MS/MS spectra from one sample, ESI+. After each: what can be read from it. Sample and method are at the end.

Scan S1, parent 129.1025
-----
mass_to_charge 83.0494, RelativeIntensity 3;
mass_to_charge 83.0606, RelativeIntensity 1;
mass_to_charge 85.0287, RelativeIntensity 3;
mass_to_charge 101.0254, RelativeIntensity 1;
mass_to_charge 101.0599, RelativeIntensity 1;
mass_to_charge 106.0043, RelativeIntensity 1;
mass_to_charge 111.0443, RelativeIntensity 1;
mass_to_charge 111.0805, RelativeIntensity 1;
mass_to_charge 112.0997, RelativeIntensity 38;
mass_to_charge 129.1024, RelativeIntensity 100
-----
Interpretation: Tentative composition C6H13N2O+. RT = 0.4 min

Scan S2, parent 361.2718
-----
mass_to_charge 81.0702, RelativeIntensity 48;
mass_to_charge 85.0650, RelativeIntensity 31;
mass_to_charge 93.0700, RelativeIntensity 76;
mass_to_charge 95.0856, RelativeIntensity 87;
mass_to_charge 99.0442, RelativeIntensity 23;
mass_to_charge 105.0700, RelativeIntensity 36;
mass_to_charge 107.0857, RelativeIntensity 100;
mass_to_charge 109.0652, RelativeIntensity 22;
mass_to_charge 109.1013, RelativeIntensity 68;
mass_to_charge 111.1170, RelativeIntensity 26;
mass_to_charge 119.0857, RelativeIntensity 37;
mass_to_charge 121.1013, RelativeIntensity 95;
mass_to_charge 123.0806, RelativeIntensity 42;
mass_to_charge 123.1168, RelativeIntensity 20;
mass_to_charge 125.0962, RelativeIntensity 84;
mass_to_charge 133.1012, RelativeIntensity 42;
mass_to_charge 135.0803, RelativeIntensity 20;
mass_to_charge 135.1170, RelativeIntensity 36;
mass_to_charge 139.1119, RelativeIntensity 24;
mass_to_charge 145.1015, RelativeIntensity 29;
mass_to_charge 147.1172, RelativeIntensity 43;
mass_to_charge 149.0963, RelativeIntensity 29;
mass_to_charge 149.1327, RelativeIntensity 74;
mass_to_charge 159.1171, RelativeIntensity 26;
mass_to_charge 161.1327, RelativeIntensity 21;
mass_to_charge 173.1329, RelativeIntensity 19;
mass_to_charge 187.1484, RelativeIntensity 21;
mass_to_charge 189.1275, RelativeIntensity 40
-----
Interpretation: Ranked ion formulas (unconfirmed): C21H38NaO3+ (100% of fragment height). Small ions: 121.1013 C9H13+, 107.0857 C8H11+, 95.0856 C7H11+. RT = 5.6 min

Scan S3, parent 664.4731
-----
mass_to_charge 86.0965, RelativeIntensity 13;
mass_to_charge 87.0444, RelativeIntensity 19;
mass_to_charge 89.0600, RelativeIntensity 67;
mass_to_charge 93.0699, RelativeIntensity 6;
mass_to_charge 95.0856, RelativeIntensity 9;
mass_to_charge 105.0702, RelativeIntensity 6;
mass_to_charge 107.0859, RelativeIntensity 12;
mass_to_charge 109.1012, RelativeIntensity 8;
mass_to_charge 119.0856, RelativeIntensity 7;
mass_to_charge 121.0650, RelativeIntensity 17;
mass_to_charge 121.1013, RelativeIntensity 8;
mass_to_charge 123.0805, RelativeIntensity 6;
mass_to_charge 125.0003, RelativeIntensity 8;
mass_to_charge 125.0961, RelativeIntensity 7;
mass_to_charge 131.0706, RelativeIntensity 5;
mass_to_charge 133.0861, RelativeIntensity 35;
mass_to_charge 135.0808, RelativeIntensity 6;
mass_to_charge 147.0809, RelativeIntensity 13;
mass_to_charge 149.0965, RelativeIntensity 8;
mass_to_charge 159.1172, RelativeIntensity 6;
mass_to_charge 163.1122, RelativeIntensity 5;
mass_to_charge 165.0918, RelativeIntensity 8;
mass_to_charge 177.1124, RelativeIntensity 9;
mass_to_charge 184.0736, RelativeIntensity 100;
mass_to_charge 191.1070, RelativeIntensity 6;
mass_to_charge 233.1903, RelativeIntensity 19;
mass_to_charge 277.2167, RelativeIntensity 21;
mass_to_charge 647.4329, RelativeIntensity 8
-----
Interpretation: Small ions: 133.0861 C6H13O3+, 89.0600 C4H9O2+, 87.0444 C4H7O2+. Possible markers: 133.0861 (polyethylene glycol unit), 89.0600 (polyethylene glycol unit). RT = 6.0 min

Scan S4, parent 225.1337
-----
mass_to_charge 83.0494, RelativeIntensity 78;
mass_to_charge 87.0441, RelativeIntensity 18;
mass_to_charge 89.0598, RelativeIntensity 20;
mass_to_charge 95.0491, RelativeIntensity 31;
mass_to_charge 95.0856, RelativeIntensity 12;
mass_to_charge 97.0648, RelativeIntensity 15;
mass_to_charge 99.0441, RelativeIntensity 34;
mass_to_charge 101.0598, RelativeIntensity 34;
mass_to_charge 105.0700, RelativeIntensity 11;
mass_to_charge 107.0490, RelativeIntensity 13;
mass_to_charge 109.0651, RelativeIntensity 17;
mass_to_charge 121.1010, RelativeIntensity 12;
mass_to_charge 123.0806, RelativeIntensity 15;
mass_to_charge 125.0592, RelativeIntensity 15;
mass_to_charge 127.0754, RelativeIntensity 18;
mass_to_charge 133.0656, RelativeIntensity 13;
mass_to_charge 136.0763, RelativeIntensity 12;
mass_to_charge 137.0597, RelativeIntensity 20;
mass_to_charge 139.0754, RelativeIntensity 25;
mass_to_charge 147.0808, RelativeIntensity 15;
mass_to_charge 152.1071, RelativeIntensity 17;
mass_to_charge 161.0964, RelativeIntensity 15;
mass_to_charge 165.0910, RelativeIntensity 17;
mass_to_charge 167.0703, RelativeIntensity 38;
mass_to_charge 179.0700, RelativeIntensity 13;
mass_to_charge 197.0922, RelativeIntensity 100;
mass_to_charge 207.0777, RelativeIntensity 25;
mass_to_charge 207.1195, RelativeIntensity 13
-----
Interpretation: Small ions: 152.1071 C9H14NO+, 136.0763 C8H10NO+, 89.0598 C4H9O2+. Possible markers: 89.0598 (polyethylene glycol unit). RT = 0.5 min

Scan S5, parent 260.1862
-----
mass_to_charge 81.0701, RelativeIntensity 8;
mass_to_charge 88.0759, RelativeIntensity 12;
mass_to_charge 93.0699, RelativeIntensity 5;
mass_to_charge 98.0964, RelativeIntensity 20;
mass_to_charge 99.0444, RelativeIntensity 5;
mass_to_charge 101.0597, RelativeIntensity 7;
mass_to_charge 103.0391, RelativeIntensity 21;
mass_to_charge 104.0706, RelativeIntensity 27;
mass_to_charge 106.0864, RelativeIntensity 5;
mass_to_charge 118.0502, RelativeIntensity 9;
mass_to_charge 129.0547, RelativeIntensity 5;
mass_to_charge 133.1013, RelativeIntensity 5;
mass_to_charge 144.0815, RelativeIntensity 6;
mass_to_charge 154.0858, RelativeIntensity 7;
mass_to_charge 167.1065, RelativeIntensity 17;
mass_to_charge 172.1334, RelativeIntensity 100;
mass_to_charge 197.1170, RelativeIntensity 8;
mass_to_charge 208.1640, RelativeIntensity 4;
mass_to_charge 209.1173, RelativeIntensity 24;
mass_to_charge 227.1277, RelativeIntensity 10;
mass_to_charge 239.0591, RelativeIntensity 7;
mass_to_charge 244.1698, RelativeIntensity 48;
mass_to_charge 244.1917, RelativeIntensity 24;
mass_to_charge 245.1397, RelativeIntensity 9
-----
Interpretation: Tentative composition C13H26NO4+. RT = 2.1 min

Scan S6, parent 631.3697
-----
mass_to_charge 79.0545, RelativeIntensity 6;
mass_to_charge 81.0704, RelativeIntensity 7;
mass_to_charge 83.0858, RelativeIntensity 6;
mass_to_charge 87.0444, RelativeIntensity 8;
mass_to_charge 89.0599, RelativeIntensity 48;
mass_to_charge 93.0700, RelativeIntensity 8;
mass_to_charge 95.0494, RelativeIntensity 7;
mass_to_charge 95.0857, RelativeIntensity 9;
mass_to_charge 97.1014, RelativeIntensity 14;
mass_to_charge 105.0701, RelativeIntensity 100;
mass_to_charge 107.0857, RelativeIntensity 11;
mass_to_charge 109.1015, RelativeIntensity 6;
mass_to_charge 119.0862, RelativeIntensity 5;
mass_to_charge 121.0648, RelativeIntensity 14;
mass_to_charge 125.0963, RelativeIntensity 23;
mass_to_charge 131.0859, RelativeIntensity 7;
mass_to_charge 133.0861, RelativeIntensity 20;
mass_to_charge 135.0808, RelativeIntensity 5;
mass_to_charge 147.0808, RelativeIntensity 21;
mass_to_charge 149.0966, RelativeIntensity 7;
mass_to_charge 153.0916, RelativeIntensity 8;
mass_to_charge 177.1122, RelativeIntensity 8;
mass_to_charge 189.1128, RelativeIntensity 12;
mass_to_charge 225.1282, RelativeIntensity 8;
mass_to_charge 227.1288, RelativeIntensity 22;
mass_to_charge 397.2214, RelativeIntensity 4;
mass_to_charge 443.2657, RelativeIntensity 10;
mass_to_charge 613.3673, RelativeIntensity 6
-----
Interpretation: Tentative composition C32H55O12+. RT = 6.0 min

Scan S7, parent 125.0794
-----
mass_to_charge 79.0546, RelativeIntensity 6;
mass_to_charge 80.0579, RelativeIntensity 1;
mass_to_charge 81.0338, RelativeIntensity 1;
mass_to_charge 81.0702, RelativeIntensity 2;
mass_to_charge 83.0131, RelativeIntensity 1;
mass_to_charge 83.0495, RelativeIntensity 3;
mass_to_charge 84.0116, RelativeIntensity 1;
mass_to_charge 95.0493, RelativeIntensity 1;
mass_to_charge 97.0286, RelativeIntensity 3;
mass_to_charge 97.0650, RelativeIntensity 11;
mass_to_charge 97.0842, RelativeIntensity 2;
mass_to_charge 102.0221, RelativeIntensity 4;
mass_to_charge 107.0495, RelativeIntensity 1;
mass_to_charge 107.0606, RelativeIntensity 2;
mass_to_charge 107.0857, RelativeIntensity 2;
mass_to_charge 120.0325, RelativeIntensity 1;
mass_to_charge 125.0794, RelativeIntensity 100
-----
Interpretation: Neutral losses: CO to 97.0842. RT = 0.4 min

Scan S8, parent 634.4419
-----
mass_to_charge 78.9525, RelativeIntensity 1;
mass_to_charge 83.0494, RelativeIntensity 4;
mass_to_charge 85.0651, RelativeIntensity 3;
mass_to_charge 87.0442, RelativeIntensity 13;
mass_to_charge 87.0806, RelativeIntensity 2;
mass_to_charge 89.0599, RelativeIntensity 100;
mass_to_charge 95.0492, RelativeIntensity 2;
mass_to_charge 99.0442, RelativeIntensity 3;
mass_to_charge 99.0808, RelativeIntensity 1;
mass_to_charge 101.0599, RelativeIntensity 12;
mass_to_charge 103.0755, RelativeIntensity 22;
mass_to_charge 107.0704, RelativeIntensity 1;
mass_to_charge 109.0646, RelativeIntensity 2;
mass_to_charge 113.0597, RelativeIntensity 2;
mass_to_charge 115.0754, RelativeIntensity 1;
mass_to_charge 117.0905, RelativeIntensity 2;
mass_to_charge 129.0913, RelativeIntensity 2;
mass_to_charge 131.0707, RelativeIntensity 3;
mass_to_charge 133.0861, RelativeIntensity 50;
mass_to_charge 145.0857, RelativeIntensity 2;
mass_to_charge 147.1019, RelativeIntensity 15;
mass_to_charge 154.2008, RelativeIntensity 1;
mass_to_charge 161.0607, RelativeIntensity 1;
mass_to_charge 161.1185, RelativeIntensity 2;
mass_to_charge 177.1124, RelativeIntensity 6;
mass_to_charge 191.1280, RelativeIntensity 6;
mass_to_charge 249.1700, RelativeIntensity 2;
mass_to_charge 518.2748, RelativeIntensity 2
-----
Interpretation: Small ions: 133.0861 C6H13O3+, 103.0755 C5H11O2+, 89.0599 C4H9O2+. Possible markers: 133.0861 (polyethylene glycol unit), 89.0599 (polyethylene glycol unit). RT = 3.7 min

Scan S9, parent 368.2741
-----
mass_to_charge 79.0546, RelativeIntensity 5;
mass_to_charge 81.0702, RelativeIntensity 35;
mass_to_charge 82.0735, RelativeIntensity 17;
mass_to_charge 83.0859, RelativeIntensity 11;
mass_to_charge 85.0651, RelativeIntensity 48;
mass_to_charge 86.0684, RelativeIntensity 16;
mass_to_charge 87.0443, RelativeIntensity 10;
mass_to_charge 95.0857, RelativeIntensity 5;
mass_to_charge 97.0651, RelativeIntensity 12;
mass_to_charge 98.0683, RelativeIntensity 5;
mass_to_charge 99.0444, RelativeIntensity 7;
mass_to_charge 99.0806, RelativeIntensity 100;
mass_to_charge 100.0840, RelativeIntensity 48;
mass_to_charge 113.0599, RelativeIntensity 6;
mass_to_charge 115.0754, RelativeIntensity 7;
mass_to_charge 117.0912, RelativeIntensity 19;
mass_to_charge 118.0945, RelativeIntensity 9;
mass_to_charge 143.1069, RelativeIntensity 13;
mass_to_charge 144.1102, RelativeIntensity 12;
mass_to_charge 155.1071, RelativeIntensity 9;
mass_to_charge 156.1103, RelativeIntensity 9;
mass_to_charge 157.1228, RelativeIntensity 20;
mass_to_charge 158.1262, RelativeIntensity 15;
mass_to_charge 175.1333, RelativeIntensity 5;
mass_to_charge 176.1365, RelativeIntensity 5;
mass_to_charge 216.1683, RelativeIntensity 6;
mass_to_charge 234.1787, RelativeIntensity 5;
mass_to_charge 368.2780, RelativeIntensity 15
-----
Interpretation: Small ions: 99.0806 C6H11O+, 85.0651 C5H9O+, 81.0702 C6H9+. RT = 3.8 min

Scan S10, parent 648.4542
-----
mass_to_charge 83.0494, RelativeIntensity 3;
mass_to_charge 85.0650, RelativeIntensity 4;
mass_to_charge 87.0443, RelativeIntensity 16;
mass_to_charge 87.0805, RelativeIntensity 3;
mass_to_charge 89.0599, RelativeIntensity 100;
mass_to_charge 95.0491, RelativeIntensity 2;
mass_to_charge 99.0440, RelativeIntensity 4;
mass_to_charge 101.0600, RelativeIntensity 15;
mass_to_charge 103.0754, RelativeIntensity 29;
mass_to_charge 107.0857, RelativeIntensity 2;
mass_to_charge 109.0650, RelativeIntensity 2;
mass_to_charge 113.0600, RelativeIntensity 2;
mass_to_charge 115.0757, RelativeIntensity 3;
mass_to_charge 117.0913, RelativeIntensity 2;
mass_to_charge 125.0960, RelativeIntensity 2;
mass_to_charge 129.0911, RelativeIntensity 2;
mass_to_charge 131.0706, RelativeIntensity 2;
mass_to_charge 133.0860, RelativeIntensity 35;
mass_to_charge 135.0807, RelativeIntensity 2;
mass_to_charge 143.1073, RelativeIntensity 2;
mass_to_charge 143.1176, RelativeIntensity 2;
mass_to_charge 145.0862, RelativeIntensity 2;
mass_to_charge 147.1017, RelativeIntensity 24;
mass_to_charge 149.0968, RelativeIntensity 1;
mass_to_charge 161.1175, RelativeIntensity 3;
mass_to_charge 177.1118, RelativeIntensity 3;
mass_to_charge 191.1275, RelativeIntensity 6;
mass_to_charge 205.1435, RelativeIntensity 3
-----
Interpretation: Ion C30H66NO13+, likely [M+NH4]+ of C30H62O13; structure open. RT = 3.9 min

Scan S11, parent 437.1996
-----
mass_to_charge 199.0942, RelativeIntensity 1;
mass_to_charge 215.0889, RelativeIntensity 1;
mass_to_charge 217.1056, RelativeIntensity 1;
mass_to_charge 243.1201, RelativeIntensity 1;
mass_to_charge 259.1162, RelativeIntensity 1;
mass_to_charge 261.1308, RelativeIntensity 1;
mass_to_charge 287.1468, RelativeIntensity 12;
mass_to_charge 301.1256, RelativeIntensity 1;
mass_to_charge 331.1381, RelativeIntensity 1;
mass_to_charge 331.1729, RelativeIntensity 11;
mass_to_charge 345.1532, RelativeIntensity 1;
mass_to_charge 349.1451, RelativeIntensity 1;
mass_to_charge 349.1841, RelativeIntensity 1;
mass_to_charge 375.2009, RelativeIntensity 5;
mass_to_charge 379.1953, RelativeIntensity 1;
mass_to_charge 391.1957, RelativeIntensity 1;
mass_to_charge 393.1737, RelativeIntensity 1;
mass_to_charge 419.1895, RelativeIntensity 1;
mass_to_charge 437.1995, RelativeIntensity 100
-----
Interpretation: Tentative composition C17H34NaO11+. RT = 2.3 min

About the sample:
Source given for the study: Homo sapiens
Mass spectrometer: Q Exactive
Extract: ethanol
Setting: house
Material: surface swab
Data set: Homechem LCMS data
Repository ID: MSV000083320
